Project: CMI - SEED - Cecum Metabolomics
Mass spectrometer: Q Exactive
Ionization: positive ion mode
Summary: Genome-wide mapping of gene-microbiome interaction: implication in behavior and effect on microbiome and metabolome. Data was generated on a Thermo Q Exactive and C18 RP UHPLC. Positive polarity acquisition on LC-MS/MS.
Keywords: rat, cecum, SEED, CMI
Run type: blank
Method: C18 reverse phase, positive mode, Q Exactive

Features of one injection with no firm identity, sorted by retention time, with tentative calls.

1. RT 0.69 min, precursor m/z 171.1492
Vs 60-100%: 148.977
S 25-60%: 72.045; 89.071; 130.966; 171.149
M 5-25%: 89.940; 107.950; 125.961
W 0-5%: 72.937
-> Ion formula probably C9H19N2O+. Some main peaks are unassigned, so the spectrum may be mixed.

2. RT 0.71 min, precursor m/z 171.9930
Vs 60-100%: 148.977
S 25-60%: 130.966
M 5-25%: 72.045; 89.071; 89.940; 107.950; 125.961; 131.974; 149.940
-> Likely inorganic or metal-containing ion.

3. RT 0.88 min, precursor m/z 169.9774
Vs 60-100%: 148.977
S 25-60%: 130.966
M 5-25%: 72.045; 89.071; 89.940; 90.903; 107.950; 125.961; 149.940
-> Likely inorganic or metal-containing ion.

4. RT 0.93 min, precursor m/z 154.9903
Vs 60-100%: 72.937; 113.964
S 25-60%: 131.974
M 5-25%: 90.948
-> Likely inorganic or metal-containing ion.

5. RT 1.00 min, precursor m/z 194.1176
Vs 60-100%: 135.044 [C8H7O2+ (C3H9N lost)]; 194.117 [precursor]
M 5-25%: 58.066 [C3H8N+ (C8H8O2 lost)]
-> [M]+ of C11H16NO2; a weak lead is (4-carboxyphenyl)methyl-trimethylazanium, C[N+](C)(C)Cc1ccc(C(=O)O)cc1 or something close to it.
Structure candidates for C11H16NO2 [M]+, most likely first: (4-carboxyphenyl)methyl-trimethylazanium, C[N+](C)(C)Cc1ccc(C(=O)O)cc1: 0.35 | (3-carboxyphenyl)methyl-trimethylazanium, C[N+](C)(C)Cc1cccc(C(=O)O)c1: 0.06 | not listed: 0.59

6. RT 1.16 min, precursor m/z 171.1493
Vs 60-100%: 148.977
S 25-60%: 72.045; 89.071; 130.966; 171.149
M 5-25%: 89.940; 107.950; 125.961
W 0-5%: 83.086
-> Ion formula probably C9H19N2O+. Some main peaks are unassigned, so the spectrum may be mixed.

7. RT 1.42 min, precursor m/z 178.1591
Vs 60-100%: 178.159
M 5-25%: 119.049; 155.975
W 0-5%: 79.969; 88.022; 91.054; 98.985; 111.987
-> Ion formula probably C12H20N+.

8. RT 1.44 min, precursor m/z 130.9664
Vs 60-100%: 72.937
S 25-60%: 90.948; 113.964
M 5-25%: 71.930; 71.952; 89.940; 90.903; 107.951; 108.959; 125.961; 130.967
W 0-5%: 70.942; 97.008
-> Likely inorganic or metal-containing ion.

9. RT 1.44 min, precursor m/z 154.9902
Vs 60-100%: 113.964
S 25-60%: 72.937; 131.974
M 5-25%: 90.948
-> Likely inorganic or metal-containing ion.

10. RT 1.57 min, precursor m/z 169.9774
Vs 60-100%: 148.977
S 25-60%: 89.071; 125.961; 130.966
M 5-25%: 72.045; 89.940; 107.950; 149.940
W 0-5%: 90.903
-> Likely inorganic or metal-containing ion.

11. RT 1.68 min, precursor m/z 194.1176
Vs 60-100%: 135.044 [C8H7O2+ (C3H9N lost)]; 194.117 [precursor]
M 5-25%: 58.066 [C3H8N+ (C8H8O2 lost)]
-> [M]+ of C11H16NO2; a weak lead is (4-carboxyphenyl)methyl-trimethylazanium, C[N+](C)(C)Cc1ccc(C(=O)O)cc1 or something close to it.
Structure candidates for C11H16NO2 [M]+, most likely first: (4-carboxyphenyl)methyl-trimethylazanium, C[N+](C)(C)Cc1ccc(C(=O)O)cc1: 0.35 | (3-carboxyphenyl)methyl-trimethylazanium, C[N+](C)(C)Cc1cccc(C(=O)O)c1: 0.06 | not listed: 0.59

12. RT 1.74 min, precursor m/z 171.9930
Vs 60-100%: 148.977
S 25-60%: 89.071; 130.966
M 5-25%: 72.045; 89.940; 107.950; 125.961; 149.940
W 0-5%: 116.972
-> Likely inorganic or metal-containing ion.

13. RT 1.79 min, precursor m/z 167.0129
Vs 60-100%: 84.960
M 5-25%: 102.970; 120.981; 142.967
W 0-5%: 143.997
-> Likely inorganic or metal-containing ion.

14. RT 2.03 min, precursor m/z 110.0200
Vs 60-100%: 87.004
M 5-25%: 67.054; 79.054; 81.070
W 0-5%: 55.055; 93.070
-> No confident match or formula.

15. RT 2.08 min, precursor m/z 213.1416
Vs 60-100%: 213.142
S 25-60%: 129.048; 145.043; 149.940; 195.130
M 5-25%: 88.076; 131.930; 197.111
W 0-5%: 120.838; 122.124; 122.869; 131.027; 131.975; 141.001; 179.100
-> Neutral losses: H2O to 195.130.

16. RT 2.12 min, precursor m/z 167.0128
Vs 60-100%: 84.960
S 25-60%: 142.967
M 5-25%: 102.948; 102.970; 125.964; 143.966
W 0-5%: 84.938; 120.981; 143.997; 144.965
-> Likely inorganic or metal-containing ion.
